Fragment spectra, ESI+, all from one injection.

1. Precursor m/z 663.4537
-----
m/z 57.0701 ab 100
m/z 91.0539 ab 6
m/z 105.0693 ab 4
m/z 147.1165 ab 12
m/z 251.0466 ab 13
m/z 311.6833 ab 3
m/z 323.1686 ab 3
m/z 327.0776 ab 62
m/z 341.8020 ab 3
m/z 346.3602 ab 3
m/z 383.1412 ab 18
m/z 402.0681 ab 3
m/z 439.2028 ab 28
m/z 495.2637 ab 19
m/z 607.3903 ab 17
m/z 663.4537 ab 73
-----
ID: Losses from the precursor: C4H8 to 607.3903. Ranked ion formulas (unconfirmed): C42H64O4P+ (score 0.61, explains 84%). If right, neutral C42H63O4P, [M+H]+. If C42H64O4P+: main product ions: 607.3903 C38H56O4P+, 495.2637 C30H40O4P+, 439.2028 C26H32O4P+, 383.1412 C22H24O4P+, 327.0776 C18H16O4P+, 251.0466 C12H12O4P+, 147.1165 C11H15+, 91.0539 C7H7+, 57.0701 C4H9+. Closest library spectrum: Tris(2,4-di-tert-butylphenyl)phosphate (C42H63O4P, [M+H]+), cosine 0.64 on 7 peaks; too weak to name it. RT 8.9 min.

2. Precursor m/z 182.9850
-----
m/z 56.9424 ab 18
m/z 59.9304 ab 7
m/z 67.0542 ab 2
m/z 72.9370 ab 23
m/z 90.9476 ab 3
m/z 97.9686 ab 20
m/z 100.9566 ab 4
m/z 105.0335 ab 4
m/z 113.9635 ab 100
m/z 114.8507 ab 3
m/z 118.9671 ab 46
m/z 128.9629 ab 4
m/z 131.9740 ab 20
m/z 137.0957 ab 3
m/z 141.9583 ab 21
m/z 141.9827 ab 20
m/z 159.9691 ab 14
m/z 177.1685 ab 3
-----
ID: Likely iron adduct ion: FeC5H7N2O2+. Estimated probability 0.93. RT 8.1 min.

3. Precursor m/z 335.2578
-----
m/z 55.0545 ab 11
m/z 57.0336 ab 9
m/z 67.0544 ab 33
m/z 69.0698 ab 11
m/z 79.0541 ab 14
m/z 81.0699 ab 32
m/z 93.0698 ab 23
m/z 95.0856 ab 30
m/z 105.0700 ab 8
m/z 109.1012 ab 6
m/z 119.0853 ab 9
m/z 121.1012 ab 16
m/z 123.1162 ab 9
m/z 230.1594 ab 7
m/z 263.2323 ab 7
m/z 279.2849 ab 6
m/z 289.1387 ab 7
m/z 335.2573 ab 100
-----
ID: Tentatively the lipid MG 18:3 (C21H36O4, [M+H-H2O]+). Estimated probability 0.56. RT 7.9 min.
Peak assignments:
  55.0545: C4H7+
  57.0336: C3H5O+
  67.0544: C5H7+
  69.0698: C5H9+
  79.0541: C6H7+
  81.0699: C6H9+
  93.0698: C7H9+
  95.0856: C7H11+
  105.0700: C8H9+
  109.1012: C8H13+
  119.0853: C9H11+
  121.1012: C9H13+
  123.1162: C9H15+
  335.2573: precursor

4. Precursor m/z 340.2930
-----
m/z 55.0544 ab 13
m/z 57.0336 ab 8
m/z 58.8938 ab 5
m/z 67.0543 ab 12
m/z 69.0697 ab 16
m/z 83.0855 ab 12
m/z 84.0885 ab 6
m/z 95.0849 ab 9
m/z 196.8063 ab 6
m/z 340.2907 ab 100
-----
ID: Probably MG 18:1, C21H40O4, as [M+H-H2O]+. The selected precursor is its M+1 isotope peak. Estimated probability 0.79. RT 8.7 min.

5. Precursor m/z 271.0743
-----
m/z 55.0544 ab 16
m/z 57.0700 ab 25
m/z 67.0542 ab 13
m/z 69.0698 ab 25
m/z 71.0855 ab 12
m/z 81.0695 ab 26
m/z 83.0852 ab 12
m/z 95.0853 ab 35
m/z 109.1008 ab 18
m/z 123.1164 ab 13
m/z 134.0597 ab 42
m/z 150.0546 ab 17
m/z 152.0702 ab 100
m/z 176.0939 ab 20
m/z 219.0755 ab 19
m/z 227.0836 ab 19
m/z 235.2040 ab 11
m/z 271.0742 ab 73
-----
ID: Ion C11H15N2O4S+, likely [M+H]+ of C11H14N2O4S; structure open. A better scan would help confirm this. Estimated probability 0.84. RT 1.5 min.
Peak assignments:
  55.0544: C4H7+
  57.0700: C4H9+
  67.0542: C5H7+
  69.0698: C5H9+
  71.0855: C5H11+ loss of C6H4N2O4S
  81.0695: C6H9+ loss of C5H6N2O4S
  83.0852: C6H11+ loss of C5H4N2O4S
  95.0853: C7H11+ loss of C4H4N2O4S
  109.1008: C8H13+ loss of C3H2N2O4S
  123.1164: C9H15+ loss of C2N2O4S
  134.0597: C8H8NO+ loss of C3H7NO3S
  150.0546: C8H8NO2+ loss of C3H7NO2S
  152.0702: C8H10NO2+ loss of C3H5NO2S
  176.0939: C10H12N2O+•
  219.0755: C11H11N2O3+ loss of H4OS
  227.0836: C10H15N2O2S+ loss of CO2
  271.0742: precursor
Chance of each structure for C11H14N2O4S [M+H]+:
  Cc1ncc(CO)c(C2NC(C(=O)O)CS2)c1O: 0.44
  Cc1ncc(CO)c(C=NC(CS)C(=O)O)c1O (in silico): 0.05
  none of these: 0.51

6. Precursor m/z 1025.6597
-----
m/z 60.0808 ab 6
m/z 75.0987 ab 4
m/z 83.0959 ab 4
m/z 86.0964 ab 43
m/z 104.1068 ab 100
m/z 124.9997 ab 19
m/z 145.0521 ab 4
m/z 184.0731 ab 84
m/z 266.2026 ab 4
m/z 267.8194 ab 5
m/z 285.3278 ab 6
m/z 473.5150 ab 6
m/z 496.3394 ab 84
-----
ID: Small ions: 104.1068 C5H14NO+, 86.0964 C5H12N+, 60.0808 C3H10N+. Possible markers: 104.1068 (choline). RT 7.6 min.

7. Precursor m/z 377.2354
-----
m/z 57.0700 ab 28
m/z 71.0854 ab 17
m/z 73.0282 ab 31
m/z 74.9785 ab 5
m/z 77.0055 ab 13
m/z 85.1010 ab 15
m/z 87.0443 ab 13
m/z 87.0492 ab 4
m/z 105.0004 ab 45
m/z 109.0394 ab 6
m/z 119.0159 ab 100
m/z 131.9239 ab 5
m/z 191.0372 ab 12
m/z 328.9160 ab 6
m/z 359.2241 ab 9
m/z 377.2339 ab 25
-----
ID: Ion C19H37O5S+, likely [M+H]+ of C19H36O5S; structure open. Estimated probability 0.88. RT 8.1 min.
Peak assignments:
  57.0700: C4H9+
  71.0854: C5H11+
  73.0282: C3H5O2+
  77.0055: C2H5OS+
  85.1010: C6H13+
  87.0443: C4H7O2+
  105.0004: C3H5O2S+
  119.0159: C4H7O2S+
  191.0372: C7H11O4S+ loss of C12H26O
  359.2241: C19H35O4S+ loss of H2O
  377.2339: precursor

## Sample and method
Species: Mus musculus
MS platform: Q Exactive
Project: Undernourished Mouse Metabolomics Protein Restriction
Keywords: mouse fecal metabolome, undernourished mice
